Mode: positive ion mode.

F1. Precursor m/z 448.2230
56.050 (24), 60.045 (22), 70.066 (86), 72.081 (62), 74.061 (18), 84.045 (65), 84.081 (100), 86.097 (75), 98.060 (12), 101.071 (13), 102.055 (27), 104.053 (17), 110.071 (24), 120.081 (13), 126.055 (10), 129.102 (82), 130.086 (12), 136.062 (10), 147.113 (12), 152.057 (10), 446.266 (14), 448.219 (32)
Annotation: Likely formula C18H33N5O6S ([M+H]+, ion C18H34N5O6S+). This scan alone may not settle the call. Estimated probability 0.84. RT = 0.7 min.
Chance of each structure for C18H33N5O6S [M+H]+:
CSCCC(NC(C)=O)C(=O)NC(CCC(N)=O)C(=O)NC(CCCCN)C(=O)O (in silico) 0.15
something else 0.85
Fragment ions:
56.050 C3H6N+
60.045 C2H6NO+
70.066 C4H8N+
72.081 C4H10N+
74.061 C3H8NO+
84.045 C4H6NO+
84.081 C5H10N+
86.097 C5H12N+
98.060 C5H8NO+
101.071 C4H9N2O+
102.055 C4H8NO2+
104.053 C4H10NS+
110.071 C5H8N3+
120.081 C8H10N+
126.055 C6H8NO2+
129.102 C6H13N2O+
130.086 C6H12NO2+
147.113 C6H15N2O2+
448.219 C18H34N5O6S+ (precursor)

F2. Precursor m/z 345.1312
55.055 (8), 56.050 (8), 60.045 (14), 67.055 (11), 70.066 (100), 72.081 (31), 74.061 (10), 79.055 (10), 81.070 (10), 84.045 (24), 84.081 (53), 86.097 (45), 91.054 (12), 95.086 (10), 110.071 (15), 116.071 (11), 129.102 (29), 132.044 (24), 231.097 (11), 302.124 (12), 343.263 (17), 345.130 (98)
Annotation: Low-mass fragments fit 116.071 C5H10NO2+, 110.071 C5H8N3+, 95.086 C7H11+, 91.054 C7H7+, 86.097 C5H12N+, 84.081 C5H10N+, 84.045 C4H6NO+, 81.070 C6H9+, 79.055 C6H7+, 74.061 C3H8NO+, 72.081 C4H10N+, 70.066 C4H8N+, 67.055 C5H7+, 60.045 C2H6NO+, 56.050 C3H6N+, 55.055 C4H7+. Tentative formulas, best first: C15H17N6O4+ 0.42; C14H21N2O8+ 0.09. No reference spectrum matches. RT = 1.1 min

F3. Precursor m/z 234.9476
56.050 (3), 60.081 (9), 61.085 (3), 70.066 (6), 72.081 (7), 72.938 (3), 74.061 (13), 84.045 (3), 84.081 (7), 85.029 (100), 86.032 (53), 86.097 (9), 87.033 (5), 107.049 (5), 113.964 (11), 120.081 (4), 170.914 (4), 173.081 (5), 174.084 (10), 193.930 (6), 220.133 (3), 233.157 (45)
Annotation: No formula scored well. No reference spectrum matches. RT = 0.8 min

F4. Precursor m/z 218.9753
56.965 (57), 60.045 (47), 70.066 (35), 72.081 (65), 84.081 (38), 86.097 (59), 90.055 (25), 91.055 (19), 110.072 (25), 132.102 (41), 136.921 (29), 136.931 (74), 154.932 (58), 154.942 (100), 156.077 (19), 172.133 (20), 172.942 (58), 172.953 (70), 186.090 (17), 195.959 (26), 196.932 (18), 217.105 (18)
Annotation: No formula scored well. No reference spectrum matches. RT = 1.2 min

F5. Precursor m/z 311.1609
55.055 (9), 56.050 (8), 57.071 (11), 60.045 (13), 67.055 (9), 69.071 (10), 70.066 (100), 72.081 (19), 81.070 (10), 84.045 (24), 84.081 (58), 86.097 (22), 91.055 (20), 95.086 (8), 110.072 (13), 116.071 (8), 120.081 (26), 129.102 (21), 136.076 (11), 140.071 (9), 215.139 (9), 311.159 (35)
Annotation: Best ion formula, uncertain: C15H23N2O5+. This spectrum alone may not be enough to confirm it. Estimated probability 0.65. RT = 1.3 min.
Fragment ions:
55.055 C4H7+
56.050 C3H6N+
57.071 C4H9+
60.045 C2H6NO+
67.055 C5H7+
69.071 C5H9+
70.066 C4H8N+
72.081 C4H10N+
81.070 C6H9+
84.045 C4H6NO+
84.081 C5H10N+
86.097 C5H12N+
91.055 C7H7+
95.086 C7H11+
116.071 C5H10NO2+
120.081 C8H10N+
129.102 C6H13N2O+
136.076 C8H10NO+
140.071 C7H10NO2+
215.139 C10H19N2O3+ (loss of C5H4O2)
311.159 C15H23N2O5+ (precursor)

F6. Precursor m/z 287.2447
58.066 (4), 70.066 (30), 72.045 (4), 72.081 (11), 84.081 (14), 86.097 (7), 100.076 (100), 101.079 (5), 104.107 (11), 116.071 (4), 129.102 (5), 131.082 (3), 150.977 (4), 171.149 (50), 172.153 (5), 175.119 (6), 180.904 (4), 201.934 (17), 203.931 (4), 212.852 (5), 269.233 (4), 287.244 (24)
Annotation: [M+H]+ of C14H30N4O2; best candidate, uncertain: N1,N12-Diacetylspermine, CC(=O)NCCCNCCCCNCCCNC(C)=O. Likely class: Carboximidic acids and derivatives. Estimated probability 0.69. RT = 0.3 min.
Chance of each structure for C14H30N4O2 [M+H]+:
N1,N12-Diacetylspermine, CC(=O)NCCCNCCCCNCCCNC(C)=O 0.69
something else 0.31
Fragment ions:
70.066 C4H8N+
72.045 C3H6NO+
72.081 C4H10N+
84.081 C5H10N+
86.097 C5H12N+
100.076 C5H10NO+
104.107 C5H14NO+
129.102 C6H13N2O+
171.149 C9H19N2O+
175.119 C6H15N4O2+
287.244 C14H31N4O2+ (precursor)

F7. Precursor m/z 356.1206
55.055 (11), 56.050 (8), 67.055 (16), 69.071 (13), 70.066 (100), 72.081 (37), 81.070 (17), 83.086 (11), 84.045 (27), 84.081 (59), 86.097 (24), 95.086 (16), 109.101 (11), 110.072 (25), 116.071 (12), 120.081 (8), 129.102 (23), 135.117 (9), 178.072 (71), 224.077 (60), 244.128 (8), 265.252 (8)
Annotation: Precursor loses C5H8O4 to 224.077. Low-mass fragments fit 135.117 C10H15+, 120.081 C8H10N+, 116.071 C5H10NO2+, 109.101 C8H13+, 95.086 C7H11+, 86.097 C5H12N+, 84.081 C5H10N+, 84.045 C4H6NO+, 83.086 C6H11+, 81.070 C6H9+, 72.081 C4H10N+, 70.066 C4H8N+, 69.071 C5H9+, 67.055 C5H7+, 56.050 C3H6N+, 55.055 C4H7+. No formula scored well. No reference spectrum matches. RT = 1.0 min

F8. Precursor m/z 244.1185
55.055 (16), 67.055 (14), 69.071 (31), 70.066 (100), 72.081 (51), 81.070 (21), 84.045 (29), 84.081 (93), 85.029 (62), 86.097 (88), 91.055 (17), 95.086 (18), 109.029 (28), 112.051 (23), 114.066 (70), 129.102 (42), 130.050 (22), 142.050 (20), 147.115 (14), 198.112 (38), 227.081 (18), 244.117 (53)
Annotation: Best ion formula, uncertain: C11H18NO5+. Estimated probability 0.80. RT = 1.6 min.
Fragment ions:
55.055 C4H7+
67.055 C5H7+
69.071 C5H9+
70.066 C4H8N+
72.081 C4H10N+
81.070 C6H9+
84.045 C4H6NO+
84.081 C5H10N+
85.029 C4H5O2+
86.097 C5H12N+
91.055 C7H7+
95.086 C7H11+
109.029 C6H5O2+
130.050 C5H8NO3+
142.050 C6H8NO3+
198.112 C10H16NO3+ (loss of CH2O2)
244.117 C11H18NO5+ (precursor)

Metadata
Organism or sample type: Mus musculus
Acquired on: Q Exactive Plus
Study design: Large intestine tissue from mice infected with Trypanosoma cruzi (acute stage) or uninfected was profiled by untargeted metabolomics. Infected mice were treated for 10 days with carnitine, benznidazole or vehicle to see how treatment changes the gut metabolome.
Treatment: benznidazole
Health: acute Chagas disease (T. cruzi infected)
Time: 10 days of treatment
Material: large intestine tissue
Intestine segment position: A
Data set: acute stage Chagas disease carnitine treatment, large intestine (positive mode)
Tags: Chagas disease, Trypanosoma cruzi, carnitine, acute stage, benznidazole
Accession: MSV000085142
